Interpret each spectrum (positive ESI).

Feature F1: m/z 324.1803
(63.9675 20%) | (81.0703 50%) = C6H9+ | (102.0914 100%) = C5H12NO+ | (103.0395 24%) = C4H7O3+ | (103.0950 30%) | (123.0808 24%) = C8H11O+ | (123.1169 39%) = C9H15+ | (128.0707 40%) = C6H10NO2+ (C11H16O3 lost) | (135.0812 29%) = C9H11O+ (C8H15NO4 lost) | (145.0866 37%) = C7H13O3+ (C10H13NO2 lost) | (193.1390 52%) | (194.1418 52%) | (202.1079 46%) = C9H16NO4+ (C8H10O lost) | (215.1079 26%) = C14H15O2+ (C3H11NO3 lost) | (221.0955 47%) = C16H13O+ (CH13NO4 lost) | (265.0846 56%)
ID: Ion formula probably C17H26NO5+. Retention 1.9 min.

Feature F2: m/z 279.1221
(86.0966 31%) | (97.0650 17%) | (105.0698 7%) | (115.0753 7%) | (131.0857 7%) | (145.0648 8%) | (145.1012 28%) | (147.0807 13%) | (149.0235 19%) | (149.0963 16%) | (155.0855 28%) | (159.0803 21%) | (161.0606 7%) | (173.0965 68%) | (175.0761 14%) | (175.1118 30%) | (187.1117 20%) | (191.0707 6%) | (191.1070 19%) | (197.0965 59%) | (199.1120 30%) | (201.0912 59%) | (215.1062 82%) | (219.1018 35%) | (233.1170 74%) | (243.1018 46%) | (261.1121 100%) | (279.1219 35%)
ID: Neutral losses: H2O to 261.1121, 2 H2O to 243.1018, CH2O2 to 233.1170, CH2O2 + H2O to 215.1062. Low-mass fragments fit 155.0855 C12H11+, 145.1012 C11H13+, 131.0857 C10H11+, 105.0698 C8H9+, 97.0650 C6H9O+, 86.0966 C5H12N+. Commonly read as 86.0966 (leucine or isoleucine immonium), though other structures fit. Formula: undetermined. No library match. Retention 1.9 min.

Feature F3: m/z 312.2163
(73.0284 15%) = C3H5O2+ | (74.0969 7%) | (81.0702 10%) = C6H9+ | (83.0495 7%) = C5H7O+ | (84.9600 7%) | (89.0600 8%) | (95.0855 8%) = C7H11+ | (107.0856 9%) = C8H11+ | (109.0652 7%) = C7H9O+ | (119.0857 8%) = C9H11+ (C8H19NO4 lost) | (121.0650 7%) = C8H9O+ (C9H21NO3 lost) | (121.1012 7%) = C9H13+ (C8H17NO4 lost) | (123.0806 19%) = C8H11O+ (C9H19NO3 lost) | (127.0757 7%) = C7H11O2+ (C10H19NO2 lost) | (145.1014 10%) = C11H13+ (C6H17NO4 lost) | (175.1121 20%) | (181.0841 8%) | (185.1327 26%) = C14H17+ (C3H13NO4 lost) | (187.1490 9%) = C14H19+ (C3H11NO4 lost) | (189.0910 39%) | (203.1436 99%) = C14H19O+ (C3H11NO3 lost) | (205.1586 10%) = C14H21O+ (C3H9NO3 lost) | (217.0872 7%) | (231.1381 100%) = C15H19O2+ (C2H11NO2 lost) | (248.9016 19%) | (249.1480 49%) = C15H21O3+ (C2H9NO lost) | (267.1586 29%) = C15H23O4+ (C2H7N lost) | (312.2173 37%) = C17H30NO4+ precursor
ID: Ion formula probably C17H30NO4+. Retention 2.2 min.

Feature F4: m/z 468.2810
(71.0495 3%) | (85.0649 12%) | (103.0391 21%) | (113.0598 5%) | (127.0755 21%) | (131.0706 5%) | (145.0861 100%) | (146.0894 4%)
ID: Formula candidates: C21H42NO10+ (score 0.79, explains 90%). If right, neutral C21H38O10, [M+NH4]+. Under C21H42NO10+: fragment formulas: 145.0861 C7H13O3+, 131.0706 C6H11O3+, 127.0755 C7H11O2+, 113.0598 C6H9O2+, 103.0391 C4H7O3+, 85.0649 C5H9O+. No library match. Retention 2.3 min.

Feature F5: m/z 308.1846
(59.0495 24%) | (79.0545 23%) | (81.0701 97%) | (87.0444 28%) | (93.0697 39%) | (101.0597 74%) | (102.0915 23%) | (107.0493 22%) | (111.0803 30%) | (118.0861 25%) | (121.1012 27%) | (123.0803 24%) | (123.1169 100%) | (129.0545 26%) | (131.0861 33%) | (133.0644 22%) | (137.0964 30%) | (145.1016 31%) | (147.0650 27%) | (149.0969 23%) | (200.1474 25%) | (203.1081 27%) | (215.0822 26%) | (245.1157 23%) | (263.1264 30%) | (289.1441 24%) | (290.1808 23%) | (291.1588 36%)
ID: Neutral losses: NH3 to 291.1588, C2H7N to 263.1264. Formula candidates: C17H26NO4+ (score 0.67, explains 78%). Under C17H26NO4+: fragments: 291.1588 C17H23O4+, 149.0969 C10H13O+, 147.0650 C6H11O4+, 145.1016 C11H13+, 137.0964 C9H13O+, 133.0644 C9H9O+, 131.0861 C10H11+, 129.0545 C6H9O3+, 123.1169 C9H15+, 123.0803 C8H11O+, 121.1012 C9H13+, 111.0803 C7H11O+, 107.0493 C7H7O+, 101.0597 C5H9O2+, 93.0697 C7H9+, 87.0444 C4H7O2+, 81.0701 C6H9+, 79.0545 C6H7+, 59.0495 C3H7O+. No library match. Retention 2.4 min.

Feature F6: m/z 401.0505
(87.0442 3%) | (89.0598 4%) | (209.0792 4%) | (211.0757 6%) | (237.0544 5%) = C15H9O3+ (C4H4O7 lost) | (255.0648 6%) = C15H11O4+ (C4H2O6 lost) | (293.0434 4%) = C17H9O5+ (C2H4O5 lost) | (299.0526 3%) | (311.0545 100%) = C17H11O6+ (C2H2O4 lost) | (312.0569 8%) | (337.0341 23%) | (355.0452 95%) = C18H11O8+ (CH2O2 lost) | (356.0490 9%) | (383.0402 13%) = C19H11O9+ (H2O lost) | (401.0505 60%) = C19H13O10+ precursor
ID: Likely formula C19H12O10 ([M+H]+, ion C19H13O10+). Retention 2.5 min.

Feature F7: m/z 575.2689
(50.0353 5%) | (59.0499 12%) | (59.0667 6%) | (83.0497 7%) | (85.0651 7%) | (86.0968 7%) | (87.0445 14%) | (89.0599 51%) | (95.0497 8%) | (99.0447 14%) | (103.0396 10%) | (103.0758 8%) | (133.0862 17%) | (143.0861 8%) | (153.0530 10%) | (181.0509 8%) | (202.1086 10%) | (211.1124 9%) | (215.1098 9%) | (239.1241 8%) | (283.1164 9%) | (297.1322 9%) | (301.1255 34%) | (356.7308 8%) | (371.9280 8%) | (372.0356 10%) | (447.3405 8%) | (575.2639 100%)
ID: Low-mass fragments fit 143.0861 C11H11+, 133.0862 C6H13O3+, 103.0758 C5H11O2+, 103.0396 C4H7O3+, 99.0447 C5H7O2+, 95.0497 C6H7O+, 89.0599 C4H9O2+, 87.0445 C4H7O2+, 86.0968 C5H12N+, 85.0651 C5H9O+, 83.0497 C5H7O+, 59.0499 C3H7O+. Commonly read as 133.0862 (polyethylene glycol unit), 89.0599 (polyethylene glycol unit), though other structures fit. Formula: undetermined. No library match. Retention 2.5 min.

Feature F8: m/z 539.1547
(73.0284 15%) = C3H5O2+ | (87.0443 11%) = C4H7O2+ | (89.0598 58%) = C4H9O2+ | (95.0491 8%) = C6H7O+ | (103.0384 6%) = C4H7O3+ | (113.0599 9%) = C6H9O2+ | (131.0703 10%) = C6H11O3+ | (133.0860 22%) = C6H13O3+ | (137.0598 31%) = C8H9O2+ | (149.0604 10%) = C9H9O2+ | (151.0757 22%) = C9H11O2+ | (161.0598 28%) = C10H9O2+ | (179.0704 27%) = C10H11O3+ | (181.0497 10%) = C9H9O4+ | (191.0706 20%) = C11H11O3+ | (203.0702 19%) = C12H11O3+ | (301.0714 10%) = C16H13O6+ | (325.0705 9%) = C18H13O6+ | (331.0813 100%) = C17H15O7+ | (375.1221 8%) = C23H19O5+ (C5H8O6 lost) | (403.1181 9%) = C24H19O6+ (C4H8O5 lost) | (437.1220 8%) = C24H21O8+ (C4H6O3 lost) | (445.1297 7%) = C26H21O7+ (C2H6O4 lost) | (447.3459 6%) | (449.1244 29%) = C25H21O8+ (C3H6O3 lost) | (467.1331 45%) = C25H23O9+ (C3H4O2 lost) | (479.1371 6%) | (509.1438 34%) = C27H25O10+ (CH2O lost)
ID: Ion formula probably C28H27O11+. Retention 2.5 min.
Ranked candidates for C28H26O11 [M+H]+: 5-MethoxyanthocercinA, COc1ccc(-c2coc3c4c(c(OC)cc3c2=O)OC(c2cc(OC)c(O)c(OC)c2)C(CO)O4)cc1O: 0.21 | something else: 0.79

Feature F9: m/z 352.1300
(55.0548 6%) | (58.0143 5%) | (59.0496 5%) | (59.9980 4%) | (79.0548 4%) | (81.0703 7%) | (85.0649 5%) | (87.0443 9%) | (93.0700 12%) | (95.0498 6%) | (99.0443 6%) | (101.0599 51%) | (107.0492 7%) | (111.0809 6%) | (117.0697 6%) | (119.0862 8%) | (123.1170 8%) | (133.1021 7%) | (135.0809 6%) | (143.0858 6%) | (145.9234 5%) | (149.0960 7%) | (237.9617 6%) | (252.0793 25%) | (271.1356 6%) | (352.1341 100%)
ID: Low-mass fragments fit 143.0858 C11H11+, 135.0809 C9H11O+, 133.1021 C10H13+, 123.1170 C9H15+, 119.0862 C9H11+, 117.0697 C9H9+, 111.0809 C7H11O+, 101.0599 C5H9O2+, 99.0443 C5H7O2+, 95.0498 C6H7O+, 93.0700 C7H9+, 87.0443 C4H7O2+, 81.0703 C6H9+, 79.0548 C6H7+, 59.0496 C3H7O+, 55.0548 C4H7+. Formula: undetermined. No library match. Retention 2.6 min.

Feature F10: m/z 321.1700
(55.0546 6%) = C4H7+ | (58.0657 7%) | (69.0339 7%) = C4H5O+ | (69.0703 10%) = C5H9+ | (71.0495 6%) = C4H7O+ | (81.0699 20%) = C6H9+ | (93.0701 12%) = C7H9+ | (95.0855 12%) = C7H11+ | (97.0652 6%) = C6H9O+ | (99.0443 10%) = C5H7O2+ | (99.0803 12%) = C6H11O+ | (101.0598 24%) = C5H9O2+ | (107.0857 7%) = C8H11+ | (109.1014 13%) = C8H13+ | (111.0804 6%) = C7H11O+ | (119.0858 6%) = C9H11+ | (121.0286 9%) = C7H5O2+ | (121.1011 11%) = C9H13+ | (123.1169 11%) = C9H15+ (C9H10O5 lost) | (133.1010 8%) = C10H13+ (C8H12O5 lost) | (145.1008 7%) = C11H13+ (C7H12O5 lost) | (168.1020 92%) | (177.0907 6%) = C11H13O2+ (C7H12O3 lost) | (213.0658 12%) | (255.0719 6%) | (285.1816 6%) | (308.1770 6%) | (321.1678 100%) = C18H25O5+ precursor
ID: Composition C18H25O5+; not identified further. A better scan would help confirm this. Retention 2.6 min.

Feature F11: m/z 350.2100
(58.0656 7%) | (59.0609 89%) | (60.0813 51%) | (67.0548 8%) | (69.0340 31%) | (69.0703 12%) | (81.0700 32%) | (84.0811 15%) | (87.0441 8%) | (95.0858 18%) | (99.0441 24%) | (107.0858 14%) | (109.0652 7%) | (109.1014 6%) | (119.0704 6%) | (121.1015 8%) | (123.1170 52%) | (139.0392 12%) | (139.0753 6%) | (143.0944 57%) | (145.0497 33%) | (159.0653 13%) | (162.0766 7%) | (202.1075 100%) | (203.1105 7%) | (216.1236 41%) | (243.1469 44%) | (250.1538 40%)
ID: Low-mass fragments fit 139.0392 C7H7O3+, 123.1170 C9H15+, 121.1015 C9H13+, 119.0704 C5H11O3+, 109.1014 C8H13+, 109.0652 C7H9O+, 107.0858 C8H11+, 95.0858 C7H11+, 87.0441 C4H7O2+, 84.0811 C5H10N+, 81.0700 C6H9+, 69.0703 C5H9+, 69.0340 C4H5O+, 67.0548 C5H7+, 60.0813 C3H10N+, 59.0609 C2H7N2+, 58.0656 C3H8N+. Commonly read as 84.0811 (lysine or pipecolate immonium), though other structures fit. Formula candidates: C15H32N3O4S+ (score 0.27, explains 100%). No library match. Retention 2.6 min.

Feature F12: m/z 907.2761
(54.0286 2%) | (107.0492 72%) = C7H7O+ | (109.0108 2%) | (121.0283 3%) | (181.0651 3%) | (199.0754 100%) = C13H11O2+ | (209.9212 2%) | (215.0703 20%) = C13H11O3+ | (229.0864 13%) = C14H13O3+ | (239.0713 5%) = C15H11O3+ | (252.8112 2%) | (255.0671 2%) | (329.0805 2%) | (347.0928 13%) = C21H15O5+ | (359.0918 11%) = C22H15O5+ | (361.1055 3%) | (371.0915 5%) = C23H15O5+ | (386.4145 2%) | (451.1164 3%) | (453.1350 3%) | (497.8595 2%) | (539.8415 3%) | (874.5707 3%) | (886.1166 2%)
ID: Ion formula probably C56H43O12+. Likely class: 2-arylbenzofuran flavonoids. Retention 2.8 min.

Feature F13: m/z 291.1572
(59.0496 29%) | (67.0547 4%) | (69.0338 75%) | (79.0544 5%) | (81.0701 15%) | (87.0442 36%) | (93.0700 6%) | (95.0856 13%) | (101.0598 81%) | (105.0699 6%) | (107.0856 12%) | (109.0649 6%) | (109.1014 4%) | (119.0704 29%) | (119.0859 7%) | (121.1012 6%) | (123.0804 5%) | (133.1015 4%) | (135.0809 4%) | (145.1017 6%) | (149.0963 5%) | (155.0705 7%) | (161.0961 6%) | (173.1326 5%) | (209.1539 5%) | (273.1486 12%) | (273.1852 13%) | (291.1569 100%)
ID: Low-mass fragments fit 173.1326 C13H17+, 155.0705 C8H11O3+, 149.0963 C10H13O+, 135.0809 C9H11O+, 133.1015 C10H13+, 121.1012 C9H13+, 119.0859 C9H11+, 119.0704 C5H11O3+, 109.1014 C8H13+, 107.0856 C8H11+, 105.0699 C8H9+, 95.0856 C7H11+, 93.0700 C7H9+, 87.0442 C4H7O2+, 81.0701 C6H9+, 79.0544 C6H7+, 69.0338 C4H5O+, 67.0547 C5H7+, 59.0496 C3H7O+. Formula: undetermined. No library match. Retention 2.8 min.

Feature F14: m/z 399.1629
(59.0497 2%) = C3H7O+ | (71.0858 1%) = C5H11+ | (86.0966 1%) | (87.0442 5%) = C4H7O2+ | (89.0597 3%) = C4H9O2+ | (93.0699 2%) = C7H9+ | (95.0855 1%) = C7H11+ | (99.0441 1%) = C5H7O2+ | (101.0598 5%) = C5H9O2+ | (107.0856 1%) = C8H11+ | (109.0646 1%) = C7H9O+ | (111.0442 1%) = C6H7O2+ | (121.0650 1%) = C8H9O+ | (127.0376 1%) | (129.0547 1%) = C6H9O3+ | (133.1010 1%) = C10H13+ | (135.0807 3%) = C9H11O+ | (171.0768 1%) | (195.0628 3%) = C8H12NaO4+ | (209.0788 12%) = C9H14NaO4+ (C8H14O5 lost) | (213.0735 16%) = C8H14NaO5+ (C9H14O4 lost) | (227.0897 2%) = C9H16NaO5+ (C8H12O4 lost) | (295.1151 12%) = C13H20NaO6+ (C4H8O3 lost) | (299.1092 11%) = C12H20NaO7+ (C5H8O2 lost) | (313.1251 9%) = C13H22NaO7+ (C4H6O2 lost) | (321.0761 3%) | (339.0859 1%) | (399.1627 100%) = C17H28NaO9+ precursor
ID: Likely formula C17H28O9 ([M+Na]+, ion C17H28NaO9+). Likely class: Carboxylic acids and derivatives. Retention 2.9 min.
Ranked candidates for C17H28O9 [M+Na]+: COC(=O)CC(C)OC(=O)CC(C)OC(=O)CC(C)OC(=O)CC(C)O (in silico): 0.20 | something else: 0.80

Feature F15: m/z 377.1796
(59.0496 22%) = C3H7O+ | (69.0339 8%) = C4H5O+ | (72.0811 3%) | (74.0968 10%) | (81.0701 2%) | (87.0442 22%) = C4H7O2+ | (95.0857 2%) | (101.0598 100%) = C5H9O2+ | (102.0630 2%) | (109.1013 3%) | (119.0709 4%) = C5H11O3+ | (119.0856 2%) | (121.1013 3%) | (123.1170 2%) | (125.0965 2%) | (131.0860 2%) | (187.0965 7%) = C9H15O4+ (C8H14O5 lost) | (291.1945 2%)
ID: Likely formula C17H28O9 ([M+H]+, ion C17H29O9+). Likely class: Carboxylic acids and derivatives. Retention 3.0 min.
Ranked candidates for C17H28O9 [M+H]+: COC(=O)CC(C)OC(=O)CC(C)OC(=O)CC(C)OC(=O)CC(C)O (in silico): 0.10 | COC(C)CC(=O)OC(C)CC(=O)OC(C)CC(=O)OC(C)CC(=O)O (in silico): 0.06 | something else: 0.84

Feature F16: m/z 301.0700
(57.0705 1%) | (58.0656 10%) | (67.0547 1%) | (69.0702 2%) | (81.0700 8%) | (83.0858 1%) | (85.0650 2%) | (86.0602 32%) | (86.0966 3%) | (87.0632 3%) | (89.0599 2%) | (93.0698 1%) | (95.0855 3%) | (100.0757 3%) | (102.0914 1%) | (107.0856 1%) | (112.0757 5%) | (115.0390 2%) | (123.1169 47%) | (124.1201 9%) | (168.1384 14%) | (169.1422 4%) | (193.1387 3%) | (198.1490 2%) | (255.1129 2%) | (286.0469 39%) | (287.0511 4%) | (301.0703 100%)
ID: Ion formula probably C16H13O6+. A better scan would help confirm this. Retention 3.0 min.

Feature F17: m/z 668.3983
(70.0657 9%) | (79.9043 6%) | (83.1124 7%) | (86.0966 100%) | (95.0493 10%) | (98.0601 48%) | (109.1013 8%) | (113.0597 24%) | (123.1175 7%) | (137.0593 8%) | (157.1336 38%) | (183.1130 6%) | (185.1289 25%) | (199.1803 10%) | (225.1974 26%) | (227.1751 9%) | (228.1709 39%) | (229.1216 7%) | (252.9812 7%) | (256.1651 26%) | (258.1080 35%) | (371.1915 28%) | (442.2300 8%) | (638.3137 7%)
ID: Low-mass fragments fit 123.1175 C9H15+, 109.1013 C8H13+, 95.0493 C6H7O+, 86.0966 C5H12N+, 70.0657 C4H8N+. Commonly read as 86.0966 (leucine or isoleucine immonium), though other structures fit. Formula: undetermined. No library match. Retention 3.0 min.

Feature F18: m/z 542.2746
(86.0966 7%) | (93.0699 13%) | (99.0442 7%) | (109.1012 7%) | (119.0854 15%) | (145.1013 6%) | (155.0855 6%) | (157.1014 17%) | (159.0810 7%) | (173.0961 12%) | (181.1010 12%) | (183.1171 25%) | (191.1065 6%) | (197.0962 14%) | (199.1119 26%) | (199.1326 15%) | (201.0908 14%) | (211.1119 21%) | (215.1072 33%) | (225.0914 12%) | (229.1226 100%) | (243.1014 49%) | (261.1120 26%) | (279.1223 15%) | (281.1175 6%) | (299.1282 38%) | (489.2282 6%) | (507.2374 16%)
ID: Neutral losses: H2O + NH3 to 507.2374. Formula candidates: C30H40NO8+ (score 0.66, explains 100%). Under C30H40NO8+: fragment formulas: 507.2374 C30H35O7+, 489.2282 C30H33O6+, 299.1282 C18H19O4+, 281.1175 C18H17O3+, 279.1223 C15H19O5+, 261.1120 C15H17O4+, 243.1014 C15H15O3+, 229.1226 C15H17O2+, 225.0914 C15H13O2+, 215.1072 C14H15O2+, 211.1119 C15H15O+, 201.0908 C13H13O2+, 199.1326 C11H19O3+, 199.1119 C14H15O+, 197.0962 C14H13O+, 191.1065 C12H15O2+, 183.1171 C14H15+, 181.1010 C14H13+, 173.0961 C12H13O+, 159.0810 C11H11O+, 157.1014 C12H13+, 155.0855 C12H11+, 145.1013 C11H13+, 119.0854 C9H11+, 109.1012 C8H13+, 99.0442 C5H7O2+, 93.0699 C7H9+. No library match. Retention 3.0 min.

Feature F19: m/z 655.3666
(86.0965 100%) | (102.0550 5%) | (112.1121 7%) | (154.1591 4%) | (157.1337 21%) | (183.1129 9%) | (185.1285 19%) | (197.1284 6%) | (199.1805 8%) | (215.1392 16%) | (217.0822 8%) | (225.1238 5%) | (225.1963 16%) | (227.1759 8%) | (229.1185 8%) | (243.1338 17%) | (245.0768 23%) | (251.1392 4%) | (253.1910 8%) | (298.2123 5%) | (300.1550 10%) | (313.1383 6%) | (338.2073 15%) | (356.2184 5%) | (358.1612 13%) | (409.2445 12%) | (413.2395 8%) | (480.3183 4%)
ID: Low-mass fragments fit 112.1121 C7H14N+, 102.0550 C4H8NO2+, 86.0965 C5H12N+. Commonly read as 86.0965 (leucine or isoleucine immonium), though other structures fit. Formula: undetermined. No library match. Retention 3.1 min.

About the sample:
Source given for the study: environmental samples
Mass spectrometer: Q Exactive
Preparation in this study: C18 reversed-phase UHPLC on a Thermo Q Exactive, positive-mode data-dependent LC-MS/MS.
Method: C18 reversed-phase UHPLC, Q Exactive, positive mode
Dataset: EMP 500 Metabolomics
Accession: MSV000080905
